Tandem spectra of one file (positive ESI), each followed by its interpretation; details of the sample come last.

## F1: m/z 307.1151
{132.1427, 6}; {151.0407, 6}; {202.0601, 40} <C10H11NaO3+•>; {275.0888, 49} <C13H16NaO5+ (CH4O lost)>; {307.1153, 100} <precursor>
Result: Best ion formula, uncertain: C14H20NaO6+. Retention time: 149 s.

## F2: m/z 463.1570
{123.0928, 5}; {205.0474, 100} <C9H10NaO4+>; {245.2199, 5}; {266.0762, 26} <C11H15NaO6+•>; {317.9486, 5}; {463.1574, 98} <precursor>
Result: Best ion formula, uncertain: C21H28NaO10+. Retention time: 141 s.

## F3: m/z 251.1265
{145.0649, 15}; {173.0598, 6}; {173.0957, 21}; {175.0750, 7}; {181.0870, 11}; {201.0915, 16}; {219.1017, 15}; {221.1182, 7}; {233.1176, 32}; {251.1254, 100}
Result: Losses from the precursor: H2O to 233.1176, CH4O to 219.1017. Retention time: 151 s.

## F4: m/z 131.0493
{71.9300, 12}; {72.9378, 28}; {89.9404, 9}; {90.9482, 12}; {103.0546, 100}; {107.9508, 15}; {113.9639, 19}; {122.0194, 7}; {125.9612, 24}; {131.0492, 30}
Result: The ion is C9H7O+. This scan alone may not settle the call. Retention time: 152 s.

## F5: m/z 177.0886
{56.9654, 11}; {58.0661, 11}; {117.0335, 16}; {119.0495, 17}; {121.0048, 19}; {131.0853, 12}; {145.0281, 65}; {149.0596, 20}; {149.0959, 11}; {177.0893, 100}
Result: Best ion formula, uncertain: C9H14NaO2+. Another ion of the same compound would help confirm this. Retention time: 145 s.

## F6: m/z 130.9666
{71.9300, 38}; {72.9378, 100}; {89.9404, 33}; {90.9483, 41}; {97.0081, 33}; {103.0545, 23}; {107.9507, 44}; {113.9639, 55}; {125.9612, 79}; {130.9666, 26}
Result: Reads as inorganic or metal-containing ion. Retention time: 146 s.

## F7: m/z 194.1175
{53.0614, 2}; {57.0508, 2}; {58.0659, 16} <C3H8N+>; {72.9127, 2}; {74.0904, 2}; {107.0493, 3} <C7H7O+ (C4H9NO lost)>; {116.9680, 6}; {135.0441, 54} <C8H7O2+ (C3H9N lost)>; {194.1175, 100} <precursor>
Result: Tentatively (4-carboxyphenyl)methyl-trimethylazanium, C[N+](C)(C)Cc1ccc(C(=O)O)cc1 (C11H16NO2, [M]+). Retention time: 126 s.
Structure candidates for C11H16NO2 [M]+, most likely first: (4-carboxyphenyl)methyl-trimethylazanium, C[N+](C)(C)Cc1ccc(C(=O)O)cc1, p=57%; (3-carboxyphenyl)methyl-trimethylazanium, C[N+](C)(C)Cc1cccc(C(=O)O)c1, p=6%; none of these, p=37%

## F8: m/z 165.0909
{91.0547, 6} <C7H7+ (C3H6O2 lost)>; {105.0701, 76} <C8H9+ (C2H4O2 lost)>; {119.0858, 13} <C9H11+ (CH2O2 lost)>; {123.0805, 6} <C8H11O+ (C2H2O lost)>; {133.0648, 100} <C9H9O+ (CH4O lost)>; {137.0597, 80} <C8H9O2+ (C2H4 lost)>; {141.9783, 7}; {147.0441, 8}; {147.0802, 7} <C10H11O+ (H2O lost)>; {165.0908, 54} <precursor>
Result: [M+H]+ of C10H12O2; probably Isoeugenol, CC=Cc1ccc(O)c(OC)c1 or a near isomer. Class: Phenols. Retention time: 133 s.
Structure candidates, most likely first: Isoeugenol, CC=Cc1ccc(O)c(OC)c1 as [M+H]+, p=35%; 4-(1-hydroxypropyl)-2-methoxyphenol, CCC(O)c1ccc(O)c(OC)c1 as [M+H-H2O]+, p=9%; 4-[(2S)-2-hydroxypropyl]-2-methoxyphenol, COc1cc(CC(C)O)ccc1O as [M+H-H2O]+, p=5%; 2-methoxy-5-[(E)-prop-1-enyl]phenol, CC=Cc1ccc(OC)c(O)c1 as [M+H]+, p=3%; none of these, p=48%

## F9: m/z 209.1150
{107.0859, 7} <C8H11+>; {121.1012, 6} <C9H13+ (CH5NaO3 lost)>; {133.1012, 6} <C10H13+ (H5NaO3 lost)>; {135.1169, 16} <C10H15+ (H3NaO3 lost)>; {149.0233, 7}; {151.1115, 10} <C10H15O+ (H3NaO2 lost)>; {163.0388, 6}; {191.1429, 9}; {203.9382, 7}; {209.1149, 100} <precursor>
Result: Best ion formula, uncertain: C10H18NaO3+. This spectrum alone may not be enough to confirm it. Retention time: 156 s.

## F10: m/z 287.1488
{107.0496, 30} <C7H7O+>; {135.0807, 11} <C9H11O+>; {163.0755, 51}; {167.0703, 100} <C9H11O3+>; {168.0738, 6}; {181.0868, 4} <C10H13O3+>; {193.0867, 7} <C11H13O3+ (C3H10O3 lost)>; {195.1016, 41} <C11H15O3+ (C3H8O3 lost)>; {211.0967, 6} <C11H15O4+ (C3H8O2 lost)>; {213.1123, 27} <C11H17O4+ (C3H6O2 lost)>
Result: Tentatively COc1cc(CCCO)cc(OC)c1OC(CO)CO (C14H22O6, [M+H]+). Class: Benzene and substituted derivatives. Retention time: 148 s.
Structure candidates for C14H22O6 [M+H]+, most likely first: COc1cc(CCCO)cc(OC)c1OC(CO)CO, p=67%; none of these, p=33%

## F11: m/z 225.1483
{67.0548, 47} <C5H7+>; {71.0499, 49} <C4H7O+>; {81.0705, 67} <C6H9+>; {95.0863, 77} <C7H11+>; {97.0653, 57} <C6H9O+>; {119.0858, 45} <C9H11+>; {139.0756, 100} <C8H11O2+ (C5H10O lost)>; {147.1168, 87} <C11H15+ (C2H6O3 lost)>; {207.1378, 85} <C13H19O2+ (H2O lost)>; {225.1481, 87} <precursor>
Result: Ion C13H21O3+, likely [M+H]+ of C13H20O3; structure open. Retention time: 153 s.
Structure candidates for C13H20O3 [M+H]+, most likely first: Furfuryl octanoate, CCCCCCCC(=O)OCc1ccco1, p=34%; none of these, p=66%

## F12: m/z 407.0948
{185.0419, 9} <C6H10NaO5+>; {230.0181, 5}; {245.0419, 91} <C11H10NaO5+>; {246.0451, 5}; {263.0531, 3}; {407.0947, 100} <precursor>
Result: [M+Na]+ of C17H20O10; probably Calycanthoside, COc1cc2ccc(=O)oc2c(OC)c1OC1OC(CO)C(O)C(O)C1O or a near isomer. Retention time: 147 s.
Structure candidates for C17H20O10 [M+Na]+, most likely first: Calycanthoside, COc1cc2ccc(=O)oc2c(OC)c1OC1OC(CO)C(O)C(O)C1O, p=17%; Tomenin, COc1cc2oc(=O)ccc2c(OC2OC(CO)C(O)C(O)C2O)c1OC, p=4%; COc1cc2ccc(=O)oc2c(OC2OC(CO)C(O)C(O)C2O)c1OC, p=3%; Mandshurin, COc1cc2oc(=O)ccc2c(OC)c1OC1OC(CO)C(O)C(O)C1O, p=3%; none of these, p=73%

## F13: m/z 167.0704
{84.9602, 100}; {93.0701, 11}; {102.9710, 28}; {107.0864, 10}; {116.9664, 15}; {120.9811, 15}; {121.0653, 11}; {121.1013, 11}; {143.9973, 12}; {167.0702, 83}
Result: Ion C9H11O3+, likely [M+H]+ of C9H10O3; structure open. Some main peaks are unassigned, so the spectrum may be mixed. Retention time: 120 s.

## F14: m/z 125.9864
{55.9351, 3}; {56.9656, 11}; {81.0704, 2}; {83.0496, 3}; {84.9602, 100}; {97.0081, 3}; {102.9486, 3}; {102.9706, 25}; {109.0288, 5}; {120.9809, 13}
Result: Reads as calcium adduct ion (CaC3H4NO2+). Retention time: 128 s.

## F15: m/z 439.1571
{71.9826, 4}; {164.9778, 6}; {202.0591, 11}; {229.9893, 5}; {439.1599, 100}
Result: The ion is C19H28NaO10+. This scan alone may not settle the call. Retention time: 129 s.

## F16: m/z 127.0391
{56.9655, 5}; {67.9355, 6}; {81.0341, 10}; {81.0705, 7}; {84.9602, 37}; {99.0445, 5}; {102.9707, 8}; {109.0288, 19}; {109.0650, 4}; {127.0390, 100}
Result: The ion is C6H7O3+. Retention time: 124 s.

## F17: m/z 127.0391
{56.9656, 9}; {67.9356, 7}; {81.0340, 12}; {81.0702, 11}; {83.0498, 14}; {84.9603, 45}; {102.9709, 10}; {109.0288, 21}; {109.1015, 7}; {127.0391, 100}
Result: The ion is C6H7O3+. This scan alone may not settle the call. Retention time: 158 s.

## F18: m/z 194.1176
{58.0659, 18} <C3H8N+>; {87.0444, 2} <C4H7O2+>; {105.0700, 2} <C8H9+ (C3H7NO2 lost)>; {107.0495, 14} <C7H7O+ (C4H9NO lost)>; {131.0854, 3} <C10H11+ (CH5NO2 lost)>; {135.0441, 54} <C8H7O2+ (C3H9N lost)>; {135.0802, 5} <C9H11O+ (C2H5NO lost)>; {163.0751, 7} <C10H11O2+ (CH5N lost)>; {167.0708, 3}; {194.1176, 100} <precursor>
Result: Tentatively (4-carboxyphenyl)methyl-trimethylazanium, C[N+](C)(C)Cc1ccc(C(=O)O)cc1 (C11H16NO2, [M]+). Retention time: 157 s.
Structure candidates for C11H16NO2 [M]+, most likely first: (4-carboxyphenyl)methyl-trimethylazanium, C[N+](C)(C)Cc1ccc(C(=O)O)cc1, p=55%; (3-carboxyphenyl)methyl-trimethylazanium, C[N+](C)(C)Cc1cccc(C(=O)O)c1, p=6%; none of these, p=39%

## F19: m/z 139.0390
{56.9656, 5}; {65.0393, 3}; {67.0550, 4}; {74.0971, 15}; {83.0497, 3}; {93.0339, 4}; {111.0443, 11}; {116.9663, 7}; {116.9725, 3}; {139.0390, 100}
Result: The ion is C7H7O3+. Retention time: 142 s.

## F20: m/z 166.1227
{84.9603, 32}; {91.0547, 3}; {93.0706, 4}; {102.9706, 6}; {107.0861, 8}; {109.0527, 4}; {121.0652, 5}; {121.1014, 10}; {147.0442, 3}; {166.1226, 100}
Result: The ion is C10H16NO+. Retention time: 157 s.

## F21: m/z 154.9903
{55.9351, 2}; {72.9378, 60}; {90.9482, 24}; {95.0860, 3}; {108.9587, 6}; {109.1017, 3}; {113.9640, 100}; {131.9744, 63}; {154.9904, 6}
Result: Reads as inorganic or metal-containing ion. Retention time: 154 s.

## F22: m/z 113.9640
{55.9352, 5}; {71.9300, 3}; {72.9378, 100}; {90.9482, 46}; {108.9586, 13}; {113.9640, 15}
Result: Reads as iron adduct ion (FeC2H4NO+). Retention time: 147 s.

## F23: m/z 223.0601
{135.0445, 3} <C8H7O2+ (C3H4O3 lost)>; {163.0389, 9} <C9H7O3+ (C2H4O2 lost)>; {176.9807, 4}; {179.0344, 3} <C9H7O4+ (C2H4O lost)>; {190.0260, 16} <C10H6O4+•>; {199.9969, 6}; {205.0839, 14}; {207.0287, 4} <C10H7O5+ (CH4 lost)>; {208.0363, 19} <C10H8O5+•>; {223.0602, 100} <precursor>
Result: [M+H]+ of C11H10O5; a weak lead is Fraxidin, COc1cc2ccc(=O)oc2c(O)c1OC or something close to it. Retention time: 147 s.
Structure candidates for C11H10O5 [M+H]+, most likely first: Fraxidin, COc1cc2ccc(=O)oc2c(O)c1OC, p=15%; Isofraxidin, COc1cc2ccc(=O)oc2c(OC)c1O, p=7%; 6-hydroxy-7,8-dimethoxycoumarin, COc1c(O)cc2ccc(=O)oc2c1OC, p=5%; none of these, p=73%

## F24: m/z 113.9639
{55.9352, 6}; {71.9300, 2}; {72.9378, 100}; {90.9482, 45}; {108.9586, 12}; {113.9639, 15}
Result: Reads as inorganic or metal-containing ion. Retention time: 117 s.

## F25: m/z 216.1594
{86.0605, 49} <C4H8NO+>; {87.0444, 30} <C4H7O2+>; {95.0857, 7} <C7H11+>; {100.0763, 6} <C5H10NO+>; {112.1260, 5}; {130.1226, 17} <C7H16NO+ (C4H6O2 lost)>; {157.0260, 100}; {198.1487, 95} <C11H20NO2+ (H2O lost)>; {216.1591, 22} <precursor>
Result: Ion C11H22NO3+, likely [M+H]+ of C11H21NO3; structure open. Class: Carboxylic acids and derivatives. Retention time: 122 s.

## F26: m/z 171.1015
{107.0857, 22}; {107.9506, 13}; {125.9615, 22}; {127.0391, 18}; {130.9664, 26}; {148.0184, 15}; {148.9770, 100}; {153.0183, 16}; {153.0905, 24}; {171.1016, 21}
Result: Best ion formula, uncertain: C9H15O3+. Some main peaks are unassigned, so the spectrum may be mixed. Retention time: 132 s.

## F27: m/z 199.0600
{74.0970, 4}; {95.0496, 24} <C6H7O+>; {123.0445, 14} <C7H7O2+ (C2H4O3 lost)>; {125.0020, 4}; {140.0467, 100} <C7H8O3+•>; {155.0700, 17} <C8H11O3+ (CO2 lost)>; {174.9850, 6}; {176.9807, 10}; {181.0490, 5} <C9H9O4+ (H2O lost)>; {194.9908, 5}
Result: Likely Syringic acid, COc1cc(C(=O)O)cc(OC)c1O (C9H10O5, [M+H]+). Class: Benzene and substituted derivatives. Retention time: 133 s.
Structure candidates for C9H10O5 [M+H]+, most likely first: Syringic acid, COc1cc(C(=O)O)cc(OC)c1O, p=80%; none of these, p=20%

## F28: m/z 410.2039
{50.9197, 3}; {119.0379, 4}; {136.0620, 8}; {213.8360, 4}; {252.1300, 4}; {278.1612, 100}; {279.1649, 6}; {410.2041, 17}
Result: Losses from the precursor: C5H8O4 to 278.1612. Small ions: 136.0620 C5H6N5+. Retention time: 157 s.

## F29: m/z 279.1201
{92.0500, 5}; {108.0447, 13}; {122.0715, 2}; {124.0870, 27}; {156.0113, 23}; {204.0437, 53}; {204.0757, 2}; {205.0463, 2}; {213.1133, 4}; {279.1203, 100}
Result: The ion is C13H20NaO5+. Another ion of the same compound would help confirm this. Retention time: 143 s.

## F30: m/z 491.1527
{92.9121, 6}; {205.0469, 100} <C9H10NaO4+>; {266.0766, 21} <C11H15NaO6+•>; {356.6548, 6}; {491.1529, 23} <precursor>
Result: Best ion formula, uncertain: C22H28NaO11+. Retention time: 154 s.

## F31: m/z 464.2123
{71.0498, 53} <C4H7O+>; {75.0447, 7} <C3H7O2+>; {85.0289, 100} <C4H5O2+>; {111.0443, 6} <C6H7O2+>; {121.0650, 7} <C8H9O+>; {127.0388, 7} <C6H7O3+>; {129.0547, 57} <C6H9O3+>; {145.0494, 6} <C6H9O4+>; {147.0652, 17} <C6H11O4+>; {187.0756, 8} <C12H11O2+>
Result: [M+NH4]+ of C20H30O11; a weak lead is CC1OC(OCC2OC(OCCc3ccc(O)cc3)C(O)C(O)C2O)C(O)C(O)C1O or something close to it. Class: Organooxygen compounds. Retention time: 125 s.
Structure candidates for C20H30O11 [M+NH4]+, most likely first: crosatoside B, CC1OC(OC2C(OCCc3ccc(O)cc3)OC(CO)C(O)C2O)C(O)C(O)C1O, p=8%; CC1OC(OCC2OC(Oc3ccc(CCO)cc3)C(O)C(O)C2O)C(O)C(O)C1O, p=7%; CC1OC(OCC2OC(OCCc3ccc(O)cc3)C(O)C(O)C2O)C(O)C(O)C1O, p=5%; none of these, p=80%

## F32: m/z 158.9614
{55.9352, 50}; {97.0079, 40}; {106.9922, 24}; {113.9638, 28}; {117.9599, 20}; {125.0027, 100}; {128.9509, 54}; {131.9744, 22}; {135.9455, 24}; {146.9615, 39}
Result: Reads as inorganic or metal-containing ion. Retention time: 143 s.

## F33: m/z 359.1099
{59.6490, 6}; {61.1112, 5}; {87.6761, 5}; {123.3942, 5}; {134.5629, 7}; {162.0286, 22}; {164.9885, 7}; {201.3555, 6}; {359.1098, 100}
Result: Best ion formula, uncertain: C17H20NaO7+. This scan alone may not settle the call. Retention time: 143 s.

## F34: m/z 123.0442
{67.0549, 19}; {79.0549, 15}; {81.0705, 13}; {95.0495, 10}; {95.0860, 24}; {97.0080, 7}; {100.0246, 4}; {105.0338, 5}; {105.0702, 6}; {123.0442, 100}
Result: Ion C7H7O2+, likely [M+H]+ of C7H6O2; structure open. Retention time: 142 s.

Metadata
MS platform: Q Exactive
Sample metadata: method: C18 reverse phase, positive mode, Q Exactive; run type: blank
Dataset: ONR Primary - Stool and Plasma
Keywords: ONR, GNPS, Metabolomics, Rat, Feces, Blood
